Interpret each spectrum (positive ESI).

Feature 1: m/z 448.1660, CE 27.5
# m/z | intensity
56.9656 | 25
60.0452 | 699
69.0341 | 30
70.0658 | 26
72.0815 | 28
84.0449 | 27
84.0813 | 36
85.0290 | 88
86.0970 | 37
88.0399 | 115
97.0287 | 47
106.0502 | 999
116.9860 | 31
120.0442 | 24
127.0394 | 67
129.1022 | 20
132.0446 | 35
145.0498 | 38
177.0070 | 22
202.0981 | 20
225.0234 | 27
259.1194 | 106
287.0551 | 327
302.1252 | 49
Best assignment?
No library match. No formula scored well. Fragments with one fitting formula: 127.0394 C6H7O3+, 106.0502 C3H8NO3+, 88.0399 C3H6NO2+, 85.0290 C4H5O2+.

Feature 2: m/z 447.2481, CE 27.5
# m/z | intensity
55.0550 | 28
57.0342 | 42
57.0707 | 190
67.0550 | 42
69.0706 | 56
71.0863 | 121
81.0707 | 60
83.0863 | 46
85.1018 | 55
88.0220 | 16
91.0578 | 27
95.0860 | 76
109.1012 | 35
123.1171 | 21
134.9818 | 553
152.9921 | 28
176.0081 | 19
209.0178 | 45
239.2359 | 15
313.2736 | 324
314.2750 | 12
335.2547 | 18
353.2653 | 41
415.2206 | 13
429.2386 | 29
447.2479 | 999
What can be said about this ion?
Tentatively CCCCCCCCCCCCCCCC(=O)OCC(O)COP(=O)(O)OC or a related isomer (C20H41O7P, [M+Na]+). Likely class: Glycerophospholipids.
Assigned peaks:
55.0550 = C4H7+
57.0342 = C3H5O+
57.0707 = C4H9+
67.0550 = C5H7+
69.0706 = C5H9+
71.0863 = C5H11+
81.0707 = C6H9+
83.0863 = C6H11+
85.1018 = C6H13+
95.0860 = C7H11+
109.1012 = C8H13+
134.9818 = CH5NaO4P+
152.9921 = CH7NaO5P+
209.0178 = C4H11NaO6P+
313.2736 = C19H37O3+
353.2653 = C19H38NaO4+ (loss of CH3O3P)
429.2386 = C20H39NaO6P+ (loss of H2O)
447.2479 = precursor
Candidates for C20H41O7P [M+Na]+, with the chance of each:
CCCCCCCCCCCCCCCC(=O)OCC(O)COP(=O)(O)OC, p=0.51
CCCCCCCCCCCCCCCC(=O)OC(CO)COP(=O)(O)OC (in silico), p=0.05
none of these, p=0.44

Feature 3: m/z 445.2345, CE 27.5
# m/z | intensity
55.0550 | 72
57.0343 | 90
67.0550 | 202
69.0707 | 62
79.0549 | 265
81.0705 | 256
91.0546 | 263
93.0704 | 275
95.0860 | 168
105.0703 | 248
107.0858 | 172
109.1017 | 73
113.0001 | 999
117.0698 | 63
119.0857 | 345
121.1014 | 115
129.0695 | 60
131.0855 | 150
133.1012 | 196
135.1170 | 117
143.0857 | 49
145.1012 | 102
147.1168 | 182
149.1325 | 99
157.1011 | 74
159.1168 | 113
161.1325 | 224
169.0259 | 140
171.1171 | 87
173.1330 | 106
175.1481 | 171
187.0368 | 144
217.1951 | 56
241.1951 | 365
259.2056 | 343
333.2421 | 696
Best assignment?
C22H38O7P+; most likely C22H37O7P as [M+H]+. No structure assigned.
Assigned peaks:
55.0550 = C4H7+
57.0343 = C3H5O+
67.0550 = C5H7+
69.0707 = C5H9+
79.0549 = C6H7+
81.0705 = C6H9+
91.0546 = C7H7+
93.0704 = C7H9+
95.0860 = C7H11+
105.0703 = C8H9+
107.0858 = C8H11+
109.1017 = C8H13+
113.0001 = CH6O4P+
117.0698 = C9H9+
119.0857 = C9H11+
121.1014 = C9H13+
129.0695 = C10H9+
131.0855 = C10H11+
133.1012 = C10H13+
135.1170 = C10H15+
143.0857 = C11H11+
145.1012 = C11H13+
147.1168 = C11H15+
149.1325 = C11H17+
157.1011 = C12H13+
159.1168 = C12H15+
161.1325 = C12H17+
169.0259 = C4H10O5P+
171.1171 = C13H15+
173.1330 = C13H17+
175.1481 = C13H19+
187.0368 = C4H12O6P+
217.1951 = C16H25+
241.1951 = C18H25+
259.2056 = C18H27O+
333.2421 = C21H33O3+
Candidates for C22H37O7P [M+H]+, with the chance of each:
CCC=CCC=CCC=CCC=CCCCCC(=O)OCC(O)COP(=O)(O)OC (in silico), p=0.08
CCC=CCC=CCC=CCC=CCCCCC(=O)OC(CO)COP(=O)(O)OC (in silico), p=0.03
none of these, p=0.89

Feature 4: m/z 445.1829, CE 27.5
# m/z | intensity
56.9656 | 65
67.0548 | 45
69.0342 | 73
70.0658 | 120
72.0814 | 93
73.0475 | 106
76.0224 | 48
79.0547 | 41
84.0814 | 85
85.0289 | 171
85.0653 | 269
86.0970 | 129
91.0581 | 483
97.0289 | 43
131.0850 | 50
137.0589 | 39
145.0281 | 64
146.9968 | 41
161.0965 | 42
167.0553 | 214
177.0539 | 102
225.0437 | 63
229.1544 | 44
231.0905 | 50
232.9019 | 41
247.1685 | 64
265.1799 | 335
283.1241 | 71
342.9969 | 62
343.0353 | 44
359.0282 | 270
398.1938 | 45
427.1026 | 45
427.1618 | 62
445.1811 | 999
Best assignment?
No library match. No formula scored well. Fragments with one fitting formula: 97.0289 C5H5O2+, 86.0970 C5H12N+, 85.0653 C5H9O+, 85.0289 C4H5O2+, 84.0814 C5H10N+, 79.0547 C6H7+.

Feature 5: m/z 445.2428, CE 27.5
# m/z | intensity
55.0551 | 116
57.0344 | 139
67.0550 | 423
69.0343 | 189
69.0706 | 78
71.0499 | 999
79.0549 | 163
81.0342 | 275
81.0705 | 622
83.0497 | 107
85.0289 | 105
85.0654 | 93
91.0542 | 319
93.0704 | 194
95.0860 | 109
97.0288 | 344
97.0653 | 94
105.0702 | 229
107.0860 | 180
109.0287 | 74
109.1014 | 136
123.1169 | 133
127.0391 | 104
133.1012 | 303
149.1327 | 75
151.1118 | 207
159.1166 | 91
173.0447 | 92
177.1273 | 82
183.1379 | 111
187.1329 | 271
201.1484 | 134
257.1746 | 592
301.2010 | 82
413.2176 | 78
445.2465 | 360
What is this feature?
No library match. No formula scored well. Fragments with one fitting formula: 173.0447 C7H9O5+, 159.1166 C12H15+, 151.1118 C10H15O+, 149.1327 C11H17+, 133.1012 C10H13+, 127.0391 C6H7O3+, 123.1169 C9H15+, 109.1014 C8H13+, 109.0287 C6H5O2+, 107.0860 C8H11+, 105.0702 C8H9+, 97.0653 C6H9O+, 97.0288 C5H5O2+, 95.0860 C7H11+, 93.0704 C7H9+, 91.0542 C7H7+, 85.0654 C5H9O+, 85.0289 C4H5O2+, 83.0497 C5H7O+.

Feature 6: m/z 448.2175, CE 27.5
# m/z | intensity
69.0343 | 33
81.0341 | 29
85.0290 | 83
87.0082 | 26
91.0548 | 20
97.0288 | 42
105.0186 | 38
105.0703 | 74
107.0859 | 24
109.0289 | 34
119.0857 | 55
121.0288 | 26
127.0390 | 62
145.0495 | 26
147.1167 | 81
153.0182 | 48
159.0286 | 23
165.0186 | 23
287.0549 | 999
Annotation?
Tentative composition C20H34NO10+. Much of the strong signal is not assigned to this ion.

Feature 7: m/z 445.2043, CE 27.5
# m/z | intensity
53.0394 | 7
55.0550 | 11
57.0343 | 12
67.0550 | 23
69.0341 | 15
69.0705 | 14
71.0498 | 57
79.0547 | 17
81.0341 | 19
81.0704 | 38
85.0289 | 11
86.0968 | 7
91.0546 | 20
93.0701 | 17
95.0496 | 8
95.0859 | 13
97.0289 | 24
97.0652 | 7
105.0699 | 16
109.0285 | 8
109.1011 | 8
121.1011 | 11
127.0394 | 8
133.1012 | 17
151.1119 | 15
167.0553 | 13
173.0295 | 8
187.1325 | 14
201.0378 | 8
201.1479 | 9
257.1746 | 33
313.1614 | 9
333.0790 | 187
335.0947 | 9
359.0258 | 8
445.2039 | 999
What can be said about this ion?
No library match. No formula scored well. Fragments with one fitting formula: 151.1119 C10H15O+, 133.1012 C10H13+, 121.1011 C9H13+, 105.0699 C8H9+, 97.0289 C5H5O2+, 95.0859 C7H11+, 93.0701 C7H9+, 91.0546 C7H7+, 85.0289 C4H5O2+, 81.0704 C6H9+, 81.0341 C5H5O+, 79.0547 C6H7+, 69.0341 C4H5O+.

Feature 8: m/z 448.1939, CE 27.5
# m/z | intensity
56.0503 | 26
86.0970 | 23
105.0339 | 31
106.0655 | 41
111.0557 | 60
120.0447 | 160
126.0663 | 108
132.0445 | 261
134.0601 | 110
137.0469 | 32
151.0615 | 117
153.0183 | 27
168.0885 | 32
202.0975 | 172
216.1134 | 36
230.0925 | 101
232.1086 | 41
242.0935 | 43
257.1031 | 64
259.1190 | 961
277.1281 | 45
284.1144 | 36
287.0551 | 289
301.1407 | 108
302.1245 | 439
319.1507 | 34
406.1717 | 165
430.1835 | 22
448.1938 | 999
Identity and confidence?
[M+H]+ of C19H25N7O6; best candidate, uncertain: NC1=NC2NCC(CNc3ccc(C(=O)NC(CCC(=O)O)C(=O)O)cc3)NC2C(=O)N1. Likely class: Carboxylic acids and derivatives.
Assigned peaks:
106.0655 = C7H8N+
111.0557 = C5H7N2O+
120.0447 = C7H6NO+
126.0663 = C5H8N3O+
132.0445 = C8H6NO+
134.0601 = C8H8NO+
151.0615 = C6H7N4O+
202.0975 = C11H12N3O+
230.0925 = C12H12N3O2+
232.1086 = C12H14N3O2+
259.1190 = C13H15N4O2+
301.1407 = C14H17N6O2+
302.1245 = C14H16N5O3+
406.1717 = C18H24N5O6+ (loss of CH2N2)
448.1938 = precursor
Candidates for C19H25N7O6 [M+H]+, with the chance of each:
NC1=NC2NCC(CNc3ccc(C(=O)NC(CCC(=O)O)C(=O)O)cc3)NC2C(=O)N1, p=0.56
none of these, p=0.44

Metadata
Study organism: Sesbania cannabina
MS platform: Q Exactive
Dataset: Reference metabolome of Sesbania cannabina, several tissues, redundant spectra removed
